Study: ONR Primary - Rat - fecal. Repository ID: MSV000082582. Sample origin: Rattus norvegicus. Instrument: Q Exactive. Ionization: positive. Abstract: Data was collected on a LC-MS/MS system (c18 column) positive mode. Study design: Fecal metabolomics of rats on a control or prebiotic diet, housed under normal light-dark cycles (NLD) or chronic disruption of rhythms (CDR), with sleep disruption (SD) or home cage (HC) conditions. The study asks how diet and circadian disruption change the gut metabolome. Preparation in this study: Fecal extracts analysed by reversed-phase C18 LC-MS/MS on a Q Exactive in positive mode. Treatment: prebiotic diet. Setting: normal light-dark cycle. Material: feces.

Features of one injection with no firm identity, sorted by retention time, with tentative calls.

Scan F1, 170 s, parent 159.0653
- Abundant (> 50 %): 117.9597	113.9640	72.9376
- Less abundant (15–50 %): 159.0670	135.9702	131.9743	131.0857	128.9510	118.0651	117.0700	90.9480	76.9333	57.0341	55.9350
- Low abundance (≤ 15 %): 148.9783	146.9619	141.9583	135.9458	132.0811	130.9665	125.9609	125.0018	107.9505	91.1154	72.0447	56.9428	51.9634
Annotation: Ion formula probably C7H11O4+. A better scan would help confirm this. Much of the strong signal is not assigned to this ion.

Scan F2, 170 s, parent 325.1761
- Abundant (> 50 %): 182.0815 [C9H12NO3+]	164.0709 [C9H10NO2+]
- Low abundance (≤ 15 %): 183.0848	165.0739	136.0757 [C8H10NO+]	126.0915 [C7H12NO+]	83.0857 [C6H11+]
Annotation: Ion formula probably C16H25N2O5+. This spectrum alone may not be enough to confirm it.

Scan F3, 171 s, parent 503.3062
- Abundant (> 50 %): 89.0599 [C4H9O2+ (*CCOCCO)]
- Less abundant (15–50 %): 133.0861 [C6H13O3+ (*CCOCCOCCO)]
- Low abundance (≤ 15 %): 177.1121 [C8H17O4+ (*CCOCCOCCOCCO)]	87.0440 [C4H7O2+]
Annotation: [M+H]+ of C22H46O12, probably undecaethylene glycol, OCCOCCOCCOCCOCCOCCOCCOCCOCCOCCOCCO.
Possible structures for C22H46O12 [M+H]+ (probability): undecaethylene glycol, OCCOCCOCCOCCOCCOCCOCCOCCOCCOCCOCCO (0.86); something else (0.14)

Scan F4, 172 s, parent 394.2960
- Abundant (> 50 %): 394.2964 [C23H40NO4+ precursor]	91.0543 [C7H7+]
- Low abundance (≤ 15 %): 310.2456	302.2317 [C16H32NO4+]	290.2402	257.7192	210.1863 [C13H24NO+]	128.0106 [C5H4O4+•]	60.0282	58.0655 [C3H8N+]
Annotation: Ion formula probably C23H40NO4+. A better scan would help confirm this.

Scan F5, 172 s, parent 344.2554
- Abundant (> 50 %): 185.1650 [C10H21N2O+]	86.0967 [C5H12N+]	72.0811 [C4H10N+]
- Less abundant (15–50 %): 213.1599 [C11H21N2O2+]
- Low abundance (≤ 15 %): 245.1871	231.1713
Annotation: Tentatively Val-Leu-Ile, CCC(C)C(NC(=O)C(CC(C)C)NC(=O)C(N)C(C)C)C(=O)O or a related isomer (C17H33N3O4, [M+H]+).
Possible structures for C17H33N3O4 [M+H]+ (probability): Val-Ile-Ile, CCC(C)C(NC(=O)C(NC(=O)C(N)C(C)C)C(C)CC)C(=O)O (0.06); Val-Ile-Leu, CCC(C)C(NC(=O)C(N)C(C)C)C(=O)NC(CC(C)C)C(=O)O (0.04); Val-Leu-Ile, CCC(C)C(NC(=O)C(CC(C)C)NC(=O)C(N)C(C)C)C(=O)O (0.03); something else (0.87)

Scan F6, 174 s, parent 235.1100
- Abundant (> 50 %): 235.1090 [C12H15N2O3+ precursor]	217.0979 [C12H13N2O2+]	191.0815 [C10H11N2O2+]
- Less abundant (15–50 %): 189.1024 [C11H13N2O+]
- Low abundance (≤ 15 %): 217.1204	189.1273	175.1495	175.1118	175.0759 [C11H11O2+]	171.1167	157.1010	151.0320	147.1168 [C11H15+]	147.0918 [C9H11N2+]	144.9981	133.1020 [C10H13+]	121.1012 [C9H13+]	119.0857 [C9H11+]	68.8967
Annotation: Ion C12H15N2O3+, likely [M+H]+ of C12H14N2O3; structure open.

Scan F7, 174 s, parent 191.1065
- Abundant (> 50 %): 191.1071 [C12H15O2+ precursor]	169.0351	167.0558	145.1017 [C11H13+]	131.0857 [C10H11+]
- Less abundant (15–50 %): 173.0965 [C12H13O+]	163.1123 [C11H15O+]	149.0966 [C10H13O+]	149.0449
- Low abundance (≤ 15 %): 168.0565	167.9775	151.0243	144.0809	139.9815	133.0647 [C9H9O+]	121.1016 [C9H13+]	119.0858 [C9H11+]	117.0699 [C9H9+]	107.0856 [C8H11+]	107.0495 [C7H7O+]	105.0699 [C8H9+]	105.0329 [C7H5O+]	91.0543 [C7H7+]
Annotation: The ion is C12H15O2+.

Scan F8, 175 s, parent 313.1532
- Abundant (> 50 %): 120.0811 [C8H10N+]
- Less abundant (15–50 %): 295.1698	267.1747	249.1642	189.1279 [C13H17O+]
- Low abundance (≤ 15 %): 295.2028	266.9105	248.9009	237.9062	221.1318	209.1320 [C16H17+]	207.1172 [C16H15+]	192.9123	174.8999	166.0864 [C9H12NO2+]	157.1004	145.1013	133.1014	123.0447 [C7H7O2+]	107.0494 [C7H7O+]	84.9599
Annotation: Likely Phe-Phe, NC(Cc1ccccc1)C(=O)NC(Cc1ccccc1)C(=O)O or a close isomer (C18H20N2O3, [M+H]+).
Possible structures for C18H20N2O3 [M+H]+ (probability): Phe-Phe, NC(Cc1ccccc1)C(=O)NC(Cc1ccccc1)C(=O)O (0.84); something else (0.16)

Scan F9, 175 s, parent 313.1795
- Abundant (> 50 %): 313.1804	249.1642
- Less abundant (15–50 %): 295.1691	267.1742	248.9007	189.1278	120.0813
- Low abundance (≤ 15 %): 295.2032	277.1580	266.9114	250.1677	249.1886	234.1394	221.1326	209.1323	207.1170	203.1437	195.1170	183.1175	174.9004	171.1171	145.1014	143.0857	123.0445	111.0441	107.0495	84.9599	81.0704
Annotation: Neutral losses: H2O to 295.1691, 2 H2O to 277.1580, CH2O2 to 267.1742, CH2O2 + H2O to 249.1642. By mass alone: 171.1171 C13H15+, 145.1014 C11H13+, 143.0857 C11H11+, 123.0445 C7H7O2+, 120.0813 C8H10N+, 111.0441 C6H7O2+, 107.0495 C7H7O+. Possible markers: 120.0813 (phenylalanine immonium). No confident formula. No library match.

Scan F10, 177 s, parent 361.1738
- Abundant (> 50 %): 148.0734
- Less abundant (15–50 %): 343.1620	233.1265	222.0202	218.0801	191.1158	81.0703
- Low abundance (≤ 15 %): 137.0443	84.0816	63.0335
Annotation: By mass alone: 84.0816 C5H10N+, 81.0703 C6H9+. Formula candidates: C17H26N2NaO5+ (score 0.08, explains 75%). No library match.

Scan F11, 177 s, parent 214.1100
- Abundant (> 50 %): 86.0602 [C4H8NO+]
- Less abundant (15–50 %): 214.1076 [C10H16NO4+ precursor]	196.0972 [C10H14NO3+]	149.9407	88.0759 [C4H10NO+]	87.0682	70.0655 [C4H8N+]
- Low abundance (≤ 15 %): 173.0011	169.1021	154.0862 [C8H12NO2+]	150.0372	140.9999	133.1015	131.9305	84.9599	72.0813
Annotation: Ion C10H16NO4+, likely [M+H]+ of C10H15NO4; structure open.

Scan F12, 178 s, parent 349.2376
- Abundant (> 50 %): 349.2382 [C21H33O4+ precursor]
- Less abundant (15–50 %): 156.1388
- Low abundance (≤ 15 %): 331.2271 [C21H31O3+]	313.2166 [C21H29O2+]	301.2148	295.2057 [C21H27O+]	283.2057 [C20H27O+]	187.1110	185.1328 [C14H17+]	183.1161	180.1018	171.1171 [C13H15+]	159.1167 [C12H15+]	157.1021 [C12H13+]	149.0964 [C10H13O+]	147.1169 [C11H15+]	145.1017 [C11H13+]	143.0860 [C11H11+]	135.1170 [C10H15+]	133.1006 [C10H13+]	121.1010 [C9H13+]	119.0856 [C9H11+]	107.0853 [C8H11+]	105.0701 [C8H9+]	95.0857 [C7H11+]	93.0701 [C7H9+]	91.0543 [C7H7+]	81.0701 [C6H9+]
Annotation: The ion is C21H33O4+.

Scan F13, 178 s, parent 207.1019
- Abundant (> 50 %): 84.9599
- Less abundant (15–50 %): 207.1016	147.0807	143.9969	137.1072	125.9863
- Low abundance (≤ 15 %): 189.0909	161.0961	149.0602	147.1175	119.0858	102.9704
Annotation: Likely calcium adduct ion: CaC6H19N2O3+.

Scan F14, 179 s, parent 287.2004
- Abundant (> 50 %): 287.2001 [C19H27O2+ precursor]
- Less abundant (15–50 %): 269.1901 [C19H25O+]	251.1787 [C19H23+]	227.1799 [C17H23+]	215.1260	164.0705	145.1015 [C11H13+]
- Low abundance (≤ 15 %): 219.8239	190.0320	147.1167 [C11H15+]	107.0856 [C8H11+]	93.0701 [C7H9+]
Annotation: The ion is C19H27O2+.
Possible structures (probability): 11-Ketoandrosterone, CC12CC(=O)C3C(CCC4CC(O)CCC43C)C1CCC2=O as [M+H-H2O]+ (0.11); CC12CCC(=O)CC1CCC1C2CCC23CC12CCC3=O as [M+H]+ (0.09); CC12CCC3C(CCC4=CCCC(=O)C43C)C1CCC2=O as [M+H]+ (0.09); something else (0.71)

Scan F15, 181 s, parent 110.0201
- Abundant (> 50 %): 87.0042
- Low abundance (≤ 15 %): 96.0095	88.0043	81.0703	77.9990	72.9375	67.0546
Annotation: Likely magnesium adduct ion: MgC2H4N3O+. A better scan would help confirm this.
